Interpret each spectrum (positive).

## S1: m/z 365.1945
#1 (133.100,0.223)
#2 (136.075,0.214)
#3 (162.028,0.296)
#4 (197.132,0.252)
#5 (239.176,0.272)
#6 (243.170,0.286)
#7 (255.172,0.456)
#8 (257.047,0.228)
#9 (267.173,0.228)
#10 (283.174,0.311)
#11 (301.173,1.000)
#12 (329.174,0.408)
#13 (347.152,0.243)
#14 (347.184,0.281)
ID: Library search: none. No formula scored well. Losses from the precursor: H2O to 347.184. It comes off at 2.7 min.

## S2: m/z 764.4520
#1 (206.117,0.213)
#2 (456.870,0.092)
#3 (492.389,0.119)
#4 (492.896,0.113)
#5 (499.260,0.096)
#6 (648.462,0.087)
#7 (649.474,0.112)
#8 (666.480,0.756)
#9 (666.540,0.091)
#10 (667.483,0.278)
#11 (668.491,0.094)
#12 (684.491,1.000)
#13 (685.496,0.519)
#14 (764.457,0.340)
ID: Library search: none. No formula scored well. Losses from the precursor: SO3 to 684.491. It comes off at 4.3 min.

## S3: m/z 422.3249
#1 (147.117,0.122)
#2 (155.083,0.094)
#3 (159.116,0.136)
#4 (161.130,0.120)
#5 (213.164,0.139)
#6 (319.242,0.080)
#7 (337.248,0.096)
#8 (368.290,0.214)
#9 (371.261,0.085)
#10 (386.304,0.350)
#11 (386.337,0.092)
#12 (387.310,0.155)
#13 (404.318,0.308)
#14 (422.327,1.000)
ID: Best ion formula, uncertain: C25H44NO4+. It comes off at 4.5 min.

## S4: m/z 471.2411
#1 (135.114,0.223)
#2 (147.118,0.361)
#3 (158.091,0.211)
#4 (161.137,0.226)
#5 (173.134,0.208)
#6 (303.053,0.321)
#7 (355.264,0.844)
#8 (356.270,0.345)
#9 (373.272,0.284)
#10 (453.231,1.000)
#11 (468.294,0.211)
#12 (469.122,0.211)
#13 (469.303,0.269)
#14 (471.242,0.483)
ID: Best ion formula, uncertain: C24H39O7S+. It comes off at 4.3 min.

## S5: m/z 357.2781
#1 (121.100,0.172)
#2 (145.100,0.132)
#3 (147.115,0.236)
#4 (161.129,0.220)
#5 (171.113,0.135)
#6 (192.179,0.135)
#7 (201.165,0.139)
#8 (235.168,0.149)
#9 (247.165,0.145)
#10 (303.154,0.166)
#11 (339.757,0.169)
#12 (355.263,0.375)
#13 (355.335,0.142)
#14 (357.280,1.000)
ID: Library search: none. No formula scored well. It comes off at 4.7 min.

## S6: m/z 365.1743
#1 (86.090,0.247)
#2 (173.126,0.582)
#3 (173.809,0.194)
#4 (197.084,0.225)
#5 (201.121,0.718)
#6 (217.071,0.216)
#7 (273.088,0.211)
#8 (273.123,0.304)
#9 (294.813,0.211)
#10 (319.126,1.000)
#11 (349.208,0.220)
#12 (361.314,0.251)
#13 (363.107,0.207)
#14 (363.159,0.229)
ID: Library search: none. No formula scored well. It comes off at 2.4 min.

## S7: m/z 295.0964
#1 (203.085,0.069) C16H11+
#2 (207.145,0.062)
#3 (210.067,0.077) C14H10O2+•
#4 (221.098,0.192)
#5 (225.092,0.071)
#6 (238.143,0.062)
#7 (249.094,0.146)
#8 (262.062,0.062) C17H10O3+•
#9 (267.101,0.525) C17H15O3+
#10 (268.104,0.093)
#11 (277.084,0.132) C18H13O3+
#12 (279.702,0.066)
#13 (280.042,0.073)
#14 (295.096,1.000) C18H15O4+ (precursor)
ID: Likely formula C18H14O4 ([M+H]+, ion C18H15O4+). (p = 0.72). It comes off at 2.9 min.

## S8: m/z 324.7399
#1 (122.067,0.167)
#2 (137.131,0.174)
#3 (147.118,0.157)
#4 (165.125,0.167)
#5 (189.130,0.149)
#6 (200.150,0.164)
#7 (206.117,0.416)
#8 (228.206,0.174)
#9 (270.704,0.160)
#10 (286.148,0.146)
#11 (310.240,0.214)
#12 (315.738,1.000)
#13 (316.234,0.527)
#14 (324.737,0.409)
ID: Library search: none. No formula scored well. It comes off at 4.1 min.

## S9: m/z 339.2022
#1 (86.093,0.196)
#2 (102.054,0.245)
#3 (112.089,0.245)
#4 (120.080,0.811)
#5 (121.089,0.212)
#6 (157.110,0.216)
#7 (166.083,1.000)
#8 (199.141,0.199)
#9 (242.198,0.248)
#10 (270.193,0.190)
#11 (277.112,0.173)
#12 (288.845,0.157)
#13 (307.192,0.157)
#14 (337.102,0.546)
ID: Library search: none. No formula scored well. Fragments with one fitting formula: 120.080 C8H10N+, 102.054 C4H8NO2+. Possible markers: 120.080 (phenylalanine immonium). It comes off at 2.6 min.

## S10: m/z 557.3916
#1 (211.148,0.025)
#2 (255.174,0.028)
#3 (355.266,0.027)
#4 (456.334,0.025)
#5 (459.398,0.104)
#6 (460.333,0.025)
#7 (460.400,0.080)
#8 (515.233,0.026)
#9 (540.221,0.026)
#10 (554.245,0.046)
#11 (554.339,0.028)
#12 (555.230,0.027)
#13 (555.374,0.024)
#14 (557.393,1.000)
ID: The ion is C31H54N2NaO5+. Another ion of the same compound would help confirm this. It comes off at 4.5 min.

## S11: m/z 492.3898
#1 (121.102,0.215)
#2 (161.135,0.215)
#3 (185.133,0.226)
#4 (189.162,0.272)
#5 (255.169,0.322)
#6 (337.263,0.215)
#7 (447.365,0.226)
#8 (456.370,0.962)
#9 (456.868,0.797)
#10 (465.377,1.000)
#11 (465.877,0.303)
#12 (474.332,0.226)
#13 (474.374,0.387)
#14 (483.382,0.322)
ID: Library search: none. No formula scored well. Losses from the precursor: H2O to 474.374, HCN to 465.377, CH3NO to 447.365. Fragments with one fitting formula: 121.102 C9H13+. It comes off at 4.9 min.

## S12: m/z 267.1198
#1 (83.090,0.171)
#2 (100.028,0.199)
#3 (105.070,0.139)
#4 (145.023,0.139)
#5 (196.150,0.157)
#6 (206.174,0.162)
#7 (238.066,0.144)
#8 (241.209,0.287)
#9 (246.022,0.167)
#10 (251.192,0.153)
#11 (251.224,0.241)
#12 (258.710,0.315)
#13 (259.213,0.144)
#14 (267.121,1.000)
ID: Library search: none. No formula scored well. Fragments with one fitting formula: 105.070 C8H9+. It comes off at 3.1 min.

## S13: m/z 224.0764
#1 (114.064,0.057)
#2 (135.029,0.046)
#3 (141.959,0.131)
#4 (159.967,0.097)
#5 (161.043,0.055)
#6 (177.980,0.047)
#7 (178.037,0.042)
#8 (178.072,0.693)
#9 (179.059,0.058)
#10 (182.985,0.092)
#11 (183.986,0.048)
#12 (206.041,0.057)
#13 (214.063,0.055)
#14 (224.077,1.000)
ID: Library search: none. Ranked ion formulas (unconfirmed): C7H14NO7+ 0.29. It comes off at 0.9 min.

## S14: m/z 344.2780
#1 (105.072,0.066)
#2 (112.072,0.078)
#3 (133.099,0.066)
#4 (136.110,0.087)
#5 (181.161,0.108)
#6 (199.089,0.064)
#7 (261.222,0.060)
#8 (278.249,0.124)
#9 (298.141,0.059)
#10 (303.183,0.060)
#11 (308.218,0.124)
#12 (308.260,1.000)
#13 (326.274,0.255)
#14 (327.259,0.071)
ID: Best ion formula, uncertain: C19H38NO4+. It comes off at 3.8 min.

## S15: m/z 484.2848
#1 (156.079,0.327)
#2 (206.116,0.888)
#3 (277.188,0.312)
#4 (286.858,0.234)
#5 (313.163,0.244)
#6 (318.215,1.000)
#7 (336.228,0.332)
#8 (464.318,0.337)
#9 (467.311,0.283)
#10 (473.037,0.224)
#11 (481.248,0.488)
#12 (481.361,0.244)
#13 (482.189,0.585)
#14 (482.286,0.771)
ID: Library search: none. No formula scored well. It comes off at 3.1 min.

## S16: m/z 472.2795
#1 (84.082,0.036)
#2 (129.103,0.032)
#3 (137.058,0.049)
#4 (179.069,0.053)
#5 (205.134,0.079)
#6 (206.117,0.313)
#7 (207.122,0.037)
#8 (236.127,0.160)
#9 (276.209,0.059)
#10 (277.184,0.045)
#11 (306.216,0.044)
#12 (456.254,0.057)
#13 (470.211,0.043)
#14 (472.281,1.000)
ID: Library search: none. No formula scored well. Fragments with one fitting formula: 129.103 C6H13N2O+. It comes off at 2.2 min.

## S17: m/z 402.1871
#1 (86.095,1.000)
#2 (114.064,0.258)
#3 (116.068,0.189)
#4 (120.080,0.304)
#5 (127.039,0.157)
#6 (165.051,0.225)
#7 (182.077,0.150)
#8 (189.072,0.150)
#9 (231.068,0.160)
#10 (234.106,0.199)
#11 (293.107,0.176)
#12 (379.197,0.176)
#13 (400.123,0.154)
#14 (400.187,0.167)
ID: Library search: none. No formula scored well. Fragments with one fitting formula: 120.080 C8H10N+, 86.095 C5H12N+. Possible markers: 120.080 (phenylalanine immonium), 86.095 (leucine or isoleucine immonium). It comes off at 1.6 min.

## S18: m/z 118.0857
#1 (83.049,0.020) C5H7O+
#2 (100.075,0.181) C5H10NO+
#3 (101.059,0.333) C5H9O2+
#4 (102.060,0.013)
#5 (118.086,1.000) C5H12NO2+ (precursor)
ID: Best ion formula, uncertain: C5H12NO2+. This scan alone may not settle the call. (p = 0.89). It comes off at 0.3 min.

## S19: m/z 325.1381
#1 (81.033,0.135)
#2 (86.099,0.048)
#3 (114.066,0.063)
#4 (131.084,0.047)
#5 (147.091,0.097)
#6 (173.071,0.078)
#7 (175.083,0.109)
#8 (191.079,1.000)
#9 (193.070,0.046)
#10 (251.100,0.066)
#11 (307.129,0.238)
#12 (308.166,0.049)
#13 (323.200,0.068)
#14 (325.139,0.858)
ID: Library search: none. Ranked ion formulas (unconfirmed): C15H21N2O6+ 0.34. It comes off at 2.0 min.

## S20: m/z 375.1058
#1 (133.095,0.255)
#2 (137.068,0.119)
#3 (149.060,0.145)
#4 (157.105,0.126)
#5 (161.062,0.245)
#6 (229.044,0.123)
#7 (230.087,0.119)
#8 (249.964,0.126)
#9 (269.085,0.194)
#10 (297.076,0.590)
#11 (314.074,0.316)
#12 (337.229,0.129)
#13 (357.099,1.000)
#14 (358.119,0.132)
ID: Best ion formula, uncertain: C19H19O8+. This scan alone may not settle the call. Much of the strong signal is not assigned to this ion. It comes off at 2.9 min.

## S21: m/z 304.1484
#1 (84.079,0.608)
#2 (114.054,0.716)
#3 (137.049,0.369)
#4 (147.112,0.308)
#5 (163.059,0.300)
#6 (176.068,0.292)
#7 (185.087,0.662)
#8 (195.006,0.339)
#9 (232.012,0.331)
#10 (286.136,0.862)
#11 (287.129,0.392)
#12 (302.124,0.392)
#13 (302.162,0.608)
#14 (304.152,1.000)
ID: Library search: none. No formula scored well. Losses from the precursor: H2O to 286.136. Fragments with one fitting formula: 114.054 C5H8NO2+, 84.079 C5H10N+. Possible markers: 84.079 (lysine or pipecolate immonium). It comes off at 0.4 min.

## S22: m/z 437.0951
#1 (223.075,0.153) C15H11O2+
#2 (230.016,0.100)
#3 (230.043,1.000)
#4 (231.044,0.080)
#5 (239.068,0.087)
#6 (269.079,0.210)
#7 (280.216,0.071)
#8 (294.098,0.072) C14H16NO6+
#9 (389.120,0.111)
#10 (417.111,0.149)
#11 (418.128,0.105)
#12 (418.178,0.072)
#13 (435.133,0.124)
#14 (435.200,0.082)
ID: Best ion formula, uncertain: C20H18N2NaO8+. This scan alone may not settle the call. (p = 0.72). It comes off at 1.7 min.

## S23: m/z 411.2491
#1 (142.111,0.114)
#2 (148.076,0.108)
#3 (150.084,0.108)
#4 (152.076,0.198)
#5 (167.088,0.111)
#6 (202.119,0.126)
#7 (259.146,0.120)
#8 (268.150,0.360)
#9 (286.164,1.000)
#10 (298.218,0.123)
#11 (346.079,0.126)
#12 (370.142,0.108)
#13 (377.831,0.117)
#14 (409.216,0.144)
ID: Best ion formula, uncertain: C24H36NaO4+. Another ion of the same compound would help confirm this. Much of the strong signal is not assigned to this ion. It comes off at 3.8 min.

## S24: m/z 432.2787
#1 (87.043,0.065) C4H7O2+
#2 (89.060,0.361) C4H9O2+ from *CCOCCO
#3 (129.102,0.074)
#4 (133.085,0.309) C6H13O3+ from *CCOCCOCCO
#5 (134.093,0.078)
#6 (177.110,0.175) C8H17O4+ from *CCOCCOCCOCCO
#7 (181.052,0.070)
#8 (414.124,0.063)
#9 (415.253,1.000) C18H39O10+
#10 (415.298,0.079)
#11 (416.253,0.185)
#12 (430.184,0.080)
#13 (430.242,0.065)
#14 (432.279,0.905) C18H42NO10+ (precursor)
ID: [M+NH4]+ of C18H38O10, probably Nonaethylene glycol, OCCOCCOCCOCCOCCOCCOCCOCCOCCO. (p = 0.82). It comes off at 2.1 min.
Possible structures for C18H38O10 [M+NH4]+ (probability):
- Nonaethylene glycol, OCCOCCOCCOCCOCCOCCOCCOCCOCCO: 0.82
- other: 0.18

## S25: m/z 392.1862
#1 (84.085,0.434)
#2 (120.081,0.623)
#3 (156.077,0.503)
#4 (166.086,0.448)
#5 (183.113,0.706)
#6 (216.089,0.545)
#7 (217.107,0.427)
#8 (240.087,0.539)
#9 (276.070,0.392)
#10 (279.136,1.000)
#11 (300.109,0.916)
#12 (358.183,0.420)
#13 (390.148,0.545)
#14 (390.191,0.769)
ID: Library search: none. No formula scored well. Fragments with one fitting formula: 120.081 C8H10N+. Possible markers: 120.081 (phenylalanine immonium). It comes off at 1.9 min.

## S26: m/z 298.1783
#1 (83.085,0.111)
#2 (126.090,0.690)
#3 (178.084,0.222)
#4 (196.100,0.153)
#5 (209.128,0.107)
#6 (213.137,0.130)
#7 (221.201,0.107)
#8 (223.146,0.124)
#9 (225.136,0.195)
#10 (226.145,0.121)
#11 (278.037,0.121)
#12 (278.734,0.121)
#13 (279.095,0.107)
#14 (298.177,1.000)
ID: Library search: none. No formula scored well. Losses from the precursor: C2H5NO2 to 223.146. Fragments with one fitting formula: 83.085 C6H11+. It comes off at 3.8 min.

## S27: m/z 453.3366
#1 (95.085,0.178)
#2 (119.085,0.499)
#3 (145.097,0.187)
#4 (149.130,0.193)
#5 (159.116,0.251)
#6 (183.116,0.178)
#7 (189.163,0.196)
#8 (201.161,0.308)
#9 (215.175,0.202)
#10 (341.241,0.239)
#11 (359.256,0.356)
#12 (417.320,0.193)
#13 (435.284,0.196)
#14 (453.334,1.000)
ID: The ion is C30H45O3+. It comes off at 4.8 min.

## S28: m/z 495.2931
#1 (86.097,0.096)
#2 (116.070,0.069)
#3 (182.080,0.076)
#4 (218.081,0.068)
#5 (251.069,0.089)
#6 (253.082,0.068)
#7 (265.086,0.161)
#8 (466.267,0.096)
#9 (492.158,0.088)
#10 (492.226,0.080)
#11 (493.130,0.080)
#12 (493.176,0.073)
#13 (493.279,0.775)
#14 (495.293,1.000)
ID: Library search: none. No formula scored well. Fragments with one fitting formula: 116.070 C5H10NO2+, 86.097 C5H12N+. It comes off at 2.1 min.

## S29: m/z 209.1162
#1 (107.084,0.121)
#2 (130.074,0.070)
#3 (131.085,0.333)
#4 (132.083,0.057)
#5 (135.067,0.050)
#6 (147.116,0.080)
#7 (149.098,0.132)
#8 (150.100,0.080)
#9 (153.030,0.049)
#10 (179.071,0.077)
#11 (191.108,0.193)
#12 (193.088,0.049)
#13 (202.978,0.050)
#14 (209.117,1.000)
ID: Best ion formula, uncertain: C12H17O3+. It comes off at 2.1 min.

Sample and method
Organism or sample type: Mus musculus
Mass spectrometer: maXis
Study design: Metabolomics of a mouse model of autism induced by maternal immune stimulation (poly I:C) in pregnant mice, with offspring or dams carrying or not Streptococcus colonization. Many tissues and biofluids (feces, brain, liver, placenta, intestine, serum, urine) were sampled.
Material: feces
Project: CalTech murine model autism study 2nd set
